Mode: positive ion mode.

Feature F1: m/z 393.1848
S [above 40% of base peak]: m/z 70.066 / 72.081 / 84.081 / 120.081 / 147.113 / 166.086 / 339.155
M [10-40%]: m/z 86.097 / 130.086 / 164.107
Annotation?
Ion formula probably C16H29N2O9+. This scan alone may not settle the call. RT = 0.5 min

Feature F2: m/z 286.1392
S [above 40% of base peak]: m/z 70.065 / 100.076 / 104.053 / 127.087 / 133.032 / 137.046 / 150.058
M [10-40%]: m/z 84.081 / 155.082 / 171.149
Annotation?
The ion is C12H20N3O5+. Class: Carboxylic acids and derivatives. This scan alone may not settle the call. RT = 0.4 min

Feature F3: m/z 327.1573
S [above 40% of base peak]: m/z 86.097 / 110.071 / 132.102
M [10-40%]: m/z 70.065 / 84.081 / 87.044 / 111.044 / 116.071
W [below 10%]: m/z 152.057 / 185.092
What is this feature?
Small ions: 116.071 C5H10NO2+, 86.097 C5H12N+, 70.065 C4H8N+. Possible markers: 86.097 (leucine or isoleucine immonium), 70.065 (proline immonium). RT = 0.4 min

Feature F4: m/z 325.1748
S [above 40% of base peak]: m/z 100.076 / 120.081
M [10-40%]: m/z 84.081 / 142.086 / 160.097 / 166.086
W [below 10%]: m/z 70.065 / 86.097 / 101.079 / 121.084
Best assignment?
Ion formula probably C16H25N2O5+. The call may need more than this one scan. RT = 0.6 min

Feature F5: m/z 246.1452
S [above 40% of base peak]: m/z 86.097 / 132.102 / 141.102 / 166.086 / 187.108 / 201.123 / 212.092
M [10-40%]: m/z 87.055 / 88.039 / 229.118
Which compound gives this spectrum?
Mass differences fit NH3 to 229.118, CH3NO to 201.123. Assigned ions: 201.123 C9H17N2O3+, 166.086 C9H12NO2+, 86.097 C5H12N+. Ion C10H20N3O4+, likely [M+H]+ of C10H19N3O4; structure open. Class: Carboxylic acids and derivatives. RT = 0.6 min.
Possible structures for C10H19N3O4 [M+H]+ (probability): Asn-Leu, CC(C)CC(NC(=O)C(N)CC(N)=O)C(=O)O: 0.12; Asparaginyl-Isoleucine, CCC(C)C(NC(=O)C(N)CC(N)=O)C(=O)O: 0.04; other: 0.84

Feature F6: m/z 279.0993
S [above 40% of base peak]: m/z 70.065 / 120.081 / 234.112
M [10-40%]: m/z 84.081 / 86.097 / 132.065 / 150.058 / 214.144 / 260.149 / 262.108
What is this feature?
[M+H]+ of C10H18N2O5S; a weak lead is gamma-Glutamylmethionine, CSCCC(NC(=O)CCC(N)C(=O)O)C(=O)O or something close to it. This scan alone may not settle the call. RT = 0.6 min.
Possible structures for C10H18N2O5S [M+H]+ (probability): gamma-Glutamylmethionine, CSCCC(NC(=O)CCC(N)C(=O)O)C(=O)O: 0.37; other: 0.63

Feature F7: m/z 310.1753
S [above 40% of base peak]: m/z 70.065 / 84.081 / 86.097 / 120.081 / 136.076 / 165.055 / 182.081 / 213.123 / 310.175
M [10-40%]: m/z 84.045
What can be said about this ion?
Fragments: 213.123 C10H17N2O3+, 182.081 C9H12NO3+, 136.076 C8H10NO+, 70.065 C4H8N+. [M+H]+ of C15H23N3O4; a weak lead is Pro-Pro-Pro, O=C(O)C1CCCN1C(=O)C1CCCN1C(=O)C1CCCN1 or something close to it. RT = 0.5 min.
Possible structures for C15H23N3O4 [M+H]+ (probability): Pro-Pro-Pro, O=C(O)C1CCCN1C(=O)C1CCCN1C(=O)C1CCCN1: 0.69; other: 0.31

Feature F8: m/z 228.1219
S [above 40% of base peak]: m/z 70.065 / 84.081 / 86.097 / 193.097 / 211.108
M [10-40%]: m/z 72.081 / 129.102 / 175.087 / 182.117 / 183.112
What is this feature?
Mass differences fit CH2O2 to 182.117. Assigned ions: 86.097 C5H12N+, 84.081 C5H10N+, 72.081 C4H10N+, 70.065 C4H8N+. Ion C11H18NO4+, likely [M+H]+ of C11H17NO4; structure open. RT = 0.5 min

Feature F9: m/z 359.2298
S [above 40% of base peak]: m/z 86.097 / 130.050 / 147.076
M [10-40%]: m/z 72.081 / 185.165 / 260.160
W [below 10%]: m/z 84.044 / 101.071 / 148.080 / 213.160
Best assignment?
Main product ions: 147.076 C5H11N2O3+, 130.050 C5H8NO3+. Ion C16H31N4O5+, likely [M+H]+ of C16H30N4O5; structure open. Class: Polypeptides. RT = 0.6 min.
Possible structures for C16H30N4O5 [M+H]+ (probability): Val-Leu-Gln, CC(C)CC(NC(=O)C(N)C(C)C)C(=O)NC(CCC(N)=O)C(=O)O: 0.21; Val-Ile-Gln, CCC(C)C(NC(=O)C(N)C(C)C)C(=O)NC(CCC(N)=O)C(=O)O: 0.12; other: 0.67

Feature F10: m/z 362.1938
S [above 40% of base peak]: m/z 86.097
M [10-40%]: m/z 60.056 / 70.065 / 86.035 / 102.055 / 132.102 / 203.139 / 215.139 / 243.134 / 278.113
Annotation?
Fragments: 278.113 C13H16N3O4+, 243.134 C11H19N2O4+, 215.139 C10H19N2O3+, 86.097 C5H12N+. [M+H]+ of C15H27N3O7; a weak lead is Leu-Thr-Glu, CC(C)CC(N)C(=O)NC(C(=O)NC(CCC(=O)O)C(=O)O)C(C)O or something close to it. RT = 0.6 min.
Possible structures for C15H27N3O7 [M+H]+ (probability): Leu-Glu-Thr, CC(C)CC(N)C(=O)NC(CCC(=O)O)C(=O)NC(C(=O)O)C(C)O: 0.09; Ile-Glu-Thr, CCC(C)C(N)C(=O)NC(CCC(=O)O)C(=O)NC(C(=O)O)C(C)O: 0.05; Leu-Thr-Glu, CC(C)CC(N)C(=O)NC(C(=O)NC(CCC(=O)O)C(=O)O)C(C)O: 0.04; other: 0.82

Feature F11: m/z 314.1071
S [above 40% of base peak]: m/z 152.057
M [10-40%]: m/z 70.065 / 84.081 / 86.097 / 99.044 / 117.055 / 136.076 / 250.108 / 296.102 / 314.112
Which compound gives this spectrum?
Ion formula probably C10H20NO10+. Another ion of the same compound would help confirm this. RT = 0.4 min

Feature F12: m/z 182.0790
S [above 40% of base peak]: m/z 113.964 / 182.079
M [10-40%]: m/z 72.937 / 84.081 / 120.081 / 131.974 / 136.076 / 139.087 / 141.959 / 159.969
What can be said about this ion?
Small ions: 84.081 C5H10N+. Possible markers: 84.081 (lysine or pipecolate immonium). RT = 0.6 min

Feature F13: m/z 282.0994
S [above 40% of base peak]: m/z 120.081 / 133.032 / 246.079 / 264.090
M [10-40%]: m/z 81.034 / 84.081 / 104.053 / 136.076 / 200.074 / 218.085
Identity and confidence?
Mass differences fit H2O to 264.090, 2 H2O to 246.079, CH2O2 + H2O to 218.085. Fragments: 264.090 C10H18NO5S+, 246.079 C10H16NO4S+, 200.074 C9H14NO2S+, 133.032 C5H9O2S+, 120.081 C8H10N+, 104.053 C4H10NS+. Ion C10H20NO6S+, likely [M+H]+ of C10H19NO6S; structure open. RT = 0.4 min.
Possible structures for C10H19NO6S [M+H]+ (probability): CSCCC(NCC(=O)C(O)C(O)CO)C(=O)O: 0.12; other: 0.88

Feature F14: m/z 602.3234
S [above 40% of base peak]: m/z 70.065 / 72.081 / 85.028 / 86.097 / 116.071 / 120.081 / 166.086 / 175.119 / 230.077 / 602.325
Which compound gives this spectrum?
Small ions: 120.081 C8H10N+, 72.081 C4H10N+, 70.065 C4H8N+. Possible markers: 120.081 (phenylalanine immonium), 70.065 (proline immonium). RT = 0.5 min

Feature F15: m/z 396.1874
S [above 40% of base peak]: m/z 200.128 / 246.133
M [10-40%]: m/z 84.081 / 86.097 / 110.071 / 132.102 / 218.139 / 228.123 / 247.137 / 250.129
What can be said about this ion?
Mass differences fit C6H10O4 to 250.129. Fragments: 246.133 C11H20NO5+, 228.123 C11H18NO4+, 218.139 C10H20NO4+, 200.128 C10H18NO3+, 86.097 C5H12N+, 84.081 C5H10N+. Ion C16H30NO10+, likely [M+H]+ of C16H29NO10; structure open. RT = 0.5 min

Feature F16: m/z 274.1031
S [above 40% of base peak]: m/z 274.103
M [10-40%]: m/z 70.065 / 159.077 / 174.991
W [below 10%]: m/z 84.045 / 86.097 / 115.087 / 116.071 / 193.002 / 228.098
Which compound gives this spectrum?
Mass differences fit CH2O2 to 228.098. Fragment formulas: 159.077 C6H11N2O3+, 116.071 C5H10NO2+, 70.065 C4H8N+. Ion formula probably C10H16N3O6+. RT = 0.4 min

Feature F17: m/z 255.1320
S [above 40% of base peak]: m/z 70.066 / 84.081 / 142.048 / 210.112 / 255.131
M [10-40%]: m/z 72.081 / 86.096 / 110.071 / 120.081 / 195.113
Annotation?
Peaks explained: 142.048 C4H9NNaO3+, 84.081 C5H10N+, 72.081 C4H10N+, 70.066 C4H8N+. Ion C10H20N2NaO4+, likely [M+Na]+ of C10H20N2O4; structure open. Class: Carboxylic acids and derivatives. RT = 0.6 min

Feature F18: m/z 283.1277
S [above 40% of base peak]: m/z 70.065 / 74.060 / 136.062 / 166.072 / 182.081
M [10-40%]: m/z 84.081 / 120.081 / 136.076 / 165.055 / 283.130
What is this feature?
Main product ions: 182.081 C9H12NO3+, 74.060 C3H8NO+. [M+H]+ of C13H18N2O5; probably Thr-Tyr, CC(O)C(N)C(=O)NC(Cc1ccc(O)cc1)C(=O)O or a near isomer. RT = 0.5 min.
Possible structures for C13H18N2O5 [M+H]+ (probability): Thr-Tyr, CC(O)C(N)C(=O)NC(Cc1ccc(O)cc1)C(=O)O: 0.73; other: 0.27

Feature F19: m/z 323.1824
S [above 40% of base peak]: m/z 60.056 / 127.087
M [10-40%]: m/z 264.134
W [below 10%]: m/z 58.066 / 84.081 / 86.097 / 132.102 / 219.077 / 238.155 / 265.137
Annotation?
Peaks explained: 264.134 C13H18N3O3+, 132.102 C6H14NO2+, 127.087 C6H11N2O+, 86.097 C5H12N+, 84.081 C5H10N+, 58.066 C3H8N+. Ion formula probably C14H23N6O3+. RT = 0.4 min

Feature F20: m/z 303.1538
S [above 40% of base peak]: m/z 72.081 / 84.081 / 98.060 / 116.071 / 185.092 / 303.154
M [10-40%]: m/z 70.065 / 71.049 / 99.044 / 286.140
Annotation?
Candidate ion formulas, none certain: C13H23N2O6+ (score 0.73, explains 95%). If right, neutral C13H22N2O6, [M+H]+. Under C13H23N2O6+: fragment formulas: 185.092 C8H13N2O3+, 98.060 C5H8NO+. RT = 0.4 min

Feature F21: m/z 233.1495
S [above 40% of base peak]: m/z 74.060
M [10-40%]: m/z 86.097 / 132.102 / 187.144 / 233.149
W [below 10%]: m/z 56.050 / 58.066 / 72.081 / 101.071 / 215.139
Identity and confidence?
Mass differences fit CH2O2 to 187.144. Assigned ions: 187.144 C9H19N2O2+, 132.102 C6H14NO2+, 86.097 C5H12N+, 74.060 C3H8NO+. Ion C10H21N2O4+, likely [M+H]+ of C10H20N2O4; structure open. RT = 0.6 min.
Possible structures for C10H20N2O4 [M+H]+ (probability): Threonylleucine, CC(C)CC(NC(=O)C(N)C(C)O)C(=O)O: 0.30; Thr-Ile, CCC(C)C(NC(=O)C(N)C(C)O)C(=O)O: 0.10; other: 0.60

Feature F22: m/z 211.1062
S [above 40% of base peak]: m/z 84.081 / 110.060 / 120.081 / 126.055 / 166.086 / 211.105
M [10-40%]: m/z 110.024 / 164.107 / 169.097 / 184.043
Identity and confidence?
Small ions: 120.081 C8H10N+, 110.024 C5H4NO2+, 84.081 C5H10N+. Possible markers: 120.081 (phenylalanine immonium), 84.081 (lysine or pipecolate immonium). RT = 0.6 min

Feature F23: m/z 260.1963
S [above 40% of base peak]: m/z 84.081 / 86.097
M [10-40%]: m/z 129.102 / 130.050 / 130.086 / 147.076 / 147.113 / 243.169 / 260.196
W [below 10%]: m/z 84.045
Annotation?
Mass differences fit NH3 to 243.169. Peaks explained: 86.097 C5H12N+, 84.081 C5H10N+. [M+H]+ of C12H25N3O3; probably H-Lys-Leu-OH, CC(C)CC(NC(=O)C(N)CCCCN)C(=O)O or a near isomer. Class: Carboxylic acids and derivatives. RT = 0.4 min.
Possible structures for C12H25N3O3 [M+H]+ (probability): Lysyl-Isoleucine, CCC(C)C(NC(=O)C(N)CCCCN)C(=O)O: 0.09; isoleucyl-lysine, CCC(C)C(N)C(=O)NC(CCCCN)C(=O)O: 0.05; H-Lys-Leu-OH, CC(C)CC(NC(=O)C(N)CCCCN)C(=O)O: 0.05; 6-amino-2-(2-aminohexanoylamino)hexanoic acid, CCCCC(N)C(=O)NC(CCCCN)C(=O)O: 0.03; other: 0.78

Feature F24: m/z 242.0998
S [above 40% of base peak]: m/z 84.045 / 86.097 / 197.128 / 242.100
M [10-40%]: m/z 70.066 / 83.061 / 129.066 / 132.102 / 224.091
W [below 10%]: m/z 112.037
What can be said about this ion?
Mass differences fit H2O to 224.091. Assigned ions: 224.091 C9H15NNaO4+, 132.102 C6H14NO2+, 86.097 C5H12N+, 84.045 C4H6NO+. [M+Na]+ of C9H17NO5; best candidate, uncertain: pantothenic acid, CC(C)(CO)C(O)C(=O)NCCC(=O)O. RT = 0.6 min.
Possible structures for C9H17NO5 [M+Na]+ (probability): pantothenic acid, CC(C)(CO)C(O)C(=O)NCCC(=O)O: 0.58; other: 0.42

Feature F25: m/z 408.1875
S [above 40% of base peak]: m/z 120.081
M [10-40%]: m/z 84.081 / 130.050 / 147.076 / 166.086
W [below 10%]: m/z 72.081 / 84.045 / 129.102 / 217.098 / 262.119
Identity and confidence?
Fragment formulas: 166.086 C9H12NO2+, 147.076 C5H11N2O3+, 130.050 C5H8NO3+, 120.081 C8H10N+. [M+H]+ of C18H25N5O6; probably Phe-Asn-Gln, NC(=O)CCC(NC(=O)C(CC(N)=O)NC(=O)C(N)Cc1ccccc1)C(=O)O or a near isomer. Class: Polypeptides. RT = 0.5 min.
Possible structures for C18H25N5O6 [M+H]+ (probability): Phe-Asn-Gln, NC(=O)CCC(NC(=O)C(CC(N)=O)NC(=O)C(N)Cc1ccccc1)C(=O)O: 0.75; other: 0.25

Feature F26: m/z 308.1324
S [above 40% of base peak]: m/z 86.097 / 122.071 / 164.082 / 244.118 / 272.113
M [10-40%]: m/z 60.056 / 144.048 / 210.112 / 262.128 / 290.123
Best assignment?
Mass differences fit H2O to 290.123, 2 H2O to 272.113, CH2O2 to 262.128, CH2O2 + H2O to 244.118. Ion C12H22NO8+, likely [M+H]+ of C12H21NO8; structure open. This scan alone may not settle the call. RT = 0.4 min.
Possible structures for C12H21NO8 [M+H]+ (probability): CC(C)CC(NC(=O)C1OC(O)C(O)C(O)C1O)C(=O)O (in silico): 0.10; other: 0.90

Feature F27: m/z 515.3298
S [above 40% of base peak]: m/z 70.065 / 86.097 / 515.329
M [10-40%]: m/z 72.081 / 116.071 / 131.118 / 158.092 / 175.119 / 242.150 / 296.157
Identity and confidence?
Main product ions: 175.119 C6H15N4O2+, 86.097 C5H12N+, 70.065 C4H8N+. Ion formula probably C22H43N8O6+. RT = 0.6 min

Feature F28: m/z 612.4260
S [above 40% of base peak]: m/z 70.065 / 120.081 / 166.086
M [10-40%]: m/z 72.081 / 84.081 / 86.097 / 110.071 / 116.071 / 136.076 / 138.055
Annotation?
Small ions: 120.081 C8H10N+, 116.071 C5H10NO2+, 70.065 C4H8N+. Possible markers: 120.081 (phenylalanine immonium), 70.065 (proline immonium). RT = 0.6 min

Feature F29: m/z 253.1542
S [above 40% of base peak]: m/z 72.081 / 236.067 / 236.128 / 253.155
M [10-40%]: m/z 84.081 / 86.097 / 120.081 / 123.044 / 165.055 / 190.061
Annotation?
Mass differences fit NH3 to 236.128. Fragment formulas: 236.128 C13H18NO3+, 165.055 C9H9O3+, 123.044 C7H7O2+, 120.081 C8H10N+, 84.081 C5H10N+, 72.081 C4H10N+. Ion C13H21N2O3+, likely [M+H]+ of C13H20N2O3; structure open. RT = 0.5 min.
Possible structures for C13H20N2O3 [M+H]+ (probability): NCCCCNC(Cc1ccc(O)cc1)C(=O)O: 0.27; N-(4-aminobutyl)-3-(3,4-dihydroxyphenyl)propanimidic acid, NCCCCNC(=O)CCc1ccc(O)c(O)c1: 0.08; NCCCCNC(=O)C(O)Cc1ccc(O)cc1 (in silico): 0.04; other: 0.61

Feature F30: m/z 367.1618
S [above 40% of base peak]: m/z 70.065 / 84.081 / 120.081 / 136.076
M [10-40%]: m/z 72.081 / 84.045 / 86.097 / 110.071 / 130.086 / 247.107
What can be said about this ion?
Assigned ions: 136.076 C8H10NO+, 120.081 C8H10N+, 110.071 C5H8N3+, 86.097 C5H12N+, 84.081 C5H10N+, 70.065 C4H8N+. Ion C16H23N4O6+, likely [M+H]+ of C16H22N4O6; structure open. Class: Polypeptides. RT = 0.5 min.
Possible structures for C16H22N4O6 [M+H]+ (probability): Phe-Ser-Asn, NC(=O)CC(NC(=O)C(CO)NC(=O)C(N)Cc1ccccc1)C(=O)O: 0.06; Ser-Phe-Asn, NC(=O)CC(NC(=O)C(Cc1ccccc1)NC(=O)C(N)CO)C(=O)O: 0.04; Asn-Phe-Ser, NC(=O)CC(N)C(=O)NC(Cc1ccccc1)C(=O)NC(CO)C(=O)O: 0.03; other: 0.87

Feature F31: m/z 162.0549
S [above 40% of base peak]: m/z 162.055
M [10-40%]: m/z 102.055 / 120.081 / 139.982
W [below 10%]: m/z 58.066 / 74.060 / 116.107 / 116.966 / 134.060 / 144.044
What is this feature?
Mass differences fit H2O to 144.044, CO to 134.060. Assigned ions: 144.044 C9H6NO+, 134.060 C8H8NO+. Ion C9H8NO2+, likely [M+H]+ of C9H7NO2; structure open. RT = 0.5 min

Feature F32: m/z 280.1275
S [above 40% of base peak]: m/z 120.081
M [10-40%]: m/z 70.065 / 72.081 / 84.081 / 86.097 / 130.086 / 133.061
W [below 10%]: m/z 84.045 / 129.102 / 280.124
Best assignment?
Assigned ions: 133.061 C4H9N2O3+, 120.081 C8H10N+, 86.097 C5H12N+, 84.081 C5H10N+, 72.081 C4H10N+, 70.065 C4H8N+. [M+H]+ of C13H17N3O4; a weak lead is Phe-Asn, NC(=O)CC(NC(=O)C(N)Cc1ccccc1)C(=O)O or something close to it. Class: Carboxylic acids and derivatives. RT = 0.5 min.
Possible structures for C13H17N3O4 [M+H]+ (probability): Phe-Asn, NC(=O)CC(NC(=O)C(N)Cc1ccccc1)C(=O)O: 0.58; other: 0.42

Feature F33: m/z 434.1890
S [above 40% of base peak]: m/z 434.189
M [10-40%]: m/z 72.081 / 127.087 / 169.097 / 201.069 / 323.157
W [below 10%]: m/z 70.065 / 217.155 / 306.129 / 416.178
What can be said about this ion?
Mass differences fit H2O to 416.178. Fragments: 416.178 C17H30N5O3S2+, 323.157 C12H27N4O2S2+, 169.097 C8H13N2O2+, 127.087 C6H11N2O+, 72.081 C4H10N+, 70.065 C4H8N+. Ion C17H32N5O4S2+, likely [M+H]+ of C17H31N5O4S2; structure open. Class: Carboxylic acids and derivatives. RT = 0.5 min

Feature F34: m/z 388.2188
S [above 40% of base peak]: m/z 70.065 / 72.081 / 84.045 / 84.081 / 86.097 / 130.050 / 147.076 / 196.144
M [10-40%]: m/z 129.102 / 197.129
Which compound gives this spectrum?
Fragments: 147.076 C5H11N2O3+, 86.097 C5H12N+, 72.081 C4H10N+. [M+H]+ of C16H29N5O6; a weak lead is Gln-Leu-Gln, CC(C)CC(NC(=O)C(N)CCC(N)=O)C(=O)NC(CCC(N)=O)C(=O)O or something close to it. Class: Polypeptides. RT = 0.5 min.
Possible structures for C16H29N5O6 [M+H]+ (probability): Gln-Leu-Gln, CC(C)CC(NC(=O)C(N)CCC(N)=O)C(=O)NC(CCC(N)=O)C(=O)O: 0.39; Gln-Ile-Gln, CCC(C)C(NC(=O)C(N)CCC(N)=O)C(=O)NC(CCC(N)=O)C(=O)O: 0.06; other: 0.55

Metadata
Source: Mus musculus
Mass spectrometer: Q Exactive
Preparation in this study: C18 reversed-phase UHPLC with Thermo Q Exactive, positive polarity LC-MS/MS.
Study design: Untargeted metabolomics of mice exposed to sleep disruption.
Treatment: sleep disruption (group not specified)
Method: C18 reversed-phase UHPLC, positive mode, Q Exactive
Strain: C57BL/6N
Study: ONR MouseStudy
Keywords: Sleep disruption
